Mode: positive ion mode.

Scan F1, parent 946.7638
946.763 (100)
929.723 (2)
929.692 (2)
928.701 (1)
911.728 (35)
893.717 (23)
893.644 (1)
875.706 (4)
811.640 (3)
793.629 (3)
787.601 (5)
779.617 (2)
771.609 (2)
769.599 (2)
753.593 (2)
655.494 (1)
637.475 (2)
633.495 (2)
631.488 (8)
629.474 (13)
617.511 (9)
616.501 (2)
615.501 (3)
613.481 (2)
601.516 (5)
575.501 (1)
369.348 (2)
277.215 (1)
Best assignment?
Tentative composition C57H102NO9+. The selected precursor is its M+2 isotope peak. RT 7.5 min.

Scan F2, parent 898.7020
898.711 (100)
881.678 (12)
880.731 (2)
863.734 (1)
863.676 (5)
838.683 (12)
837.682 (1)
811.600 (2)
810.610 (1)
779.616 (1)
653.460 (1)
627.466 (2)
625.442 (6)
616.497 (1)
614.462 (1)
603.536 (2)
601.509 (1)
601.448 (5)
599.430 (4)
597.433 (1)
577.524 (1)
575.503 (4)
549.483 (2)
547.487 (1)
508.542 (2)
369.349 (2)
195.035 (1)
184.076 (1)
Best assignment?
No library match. Formula: undetermined. Neutral losses: NH3 to 881.678, C2H4O2 to 838.683. RT 8.4 min.

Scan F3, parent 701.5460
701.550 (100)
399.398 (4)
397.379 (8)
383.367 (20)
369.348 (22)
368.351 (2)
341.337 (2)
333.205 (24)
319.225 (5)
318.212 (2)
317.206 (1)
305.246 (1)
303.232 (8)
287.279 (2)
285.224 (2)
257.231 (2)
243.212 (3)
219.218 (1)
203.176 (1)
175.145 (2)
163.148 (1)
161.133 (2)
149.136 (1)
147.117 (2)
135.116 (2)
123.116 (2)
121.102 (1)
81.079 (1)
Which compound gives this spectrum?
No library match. Formula: undetermined. Small ions: 163.148 C12H19+, 161.133 C12H17+, 147.117 C11H15+. RT 9.6 min.

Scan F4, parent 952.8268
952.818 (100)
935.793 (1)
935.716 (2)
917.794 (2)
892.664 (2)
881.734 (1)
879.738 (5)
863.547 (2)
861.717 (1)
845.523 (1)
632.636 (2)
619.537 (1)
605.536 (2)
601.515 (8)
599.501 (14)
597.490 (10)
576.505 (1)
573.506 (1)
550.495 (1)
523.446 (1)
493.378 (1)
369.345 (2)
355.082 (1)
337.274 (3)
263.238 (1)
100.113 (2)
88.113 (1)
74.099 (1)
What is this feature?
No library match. Formula: undetermined. Neutral losses: H2O + NH3 to 917.794. Small ions: 100.113 C6H14N+, 88.113 C5H14N+. RT 10.1 min.

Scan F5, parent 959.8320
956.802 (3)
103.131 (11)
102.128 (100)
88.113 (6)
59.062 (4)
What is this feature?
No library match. Formula: undetermined. Small ions: 102.128 C6H16N+, 88.113 C5H14N+. RT 10.5 min.

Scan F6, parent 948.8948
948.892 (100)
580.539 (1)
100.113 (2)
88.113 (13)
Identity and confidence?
Tentative composition C60H118NO6+. RT 10.9 min.

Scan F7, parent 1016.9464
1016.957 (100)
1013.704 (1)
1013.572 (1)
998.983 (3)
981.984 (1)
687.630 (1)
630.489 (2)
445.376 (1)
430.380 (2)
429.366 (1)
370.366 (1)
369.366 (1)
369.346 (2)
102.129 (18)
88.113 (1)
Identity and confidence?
Tentative composition C65H124NO6+. The selected precursor is its M+2 isotope peak. RT 11.1 min.

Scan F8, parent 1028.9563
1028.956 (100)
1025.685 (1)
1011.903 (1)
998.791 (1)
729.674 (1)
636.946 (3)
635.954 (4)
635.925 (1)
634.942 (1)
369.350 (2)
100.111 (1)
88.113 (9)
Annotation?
Tentative composition C66H126NO6+. RT 11.2 min.

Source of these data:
Sample origin: Rattus norvegicus
Genotype: high capacity runner
Method: reversed phase LC-QTOF
Feeding state: Fed
Material: plasma
Treatment: ad libitum feeding
Time: 52 weeks of diet
Study: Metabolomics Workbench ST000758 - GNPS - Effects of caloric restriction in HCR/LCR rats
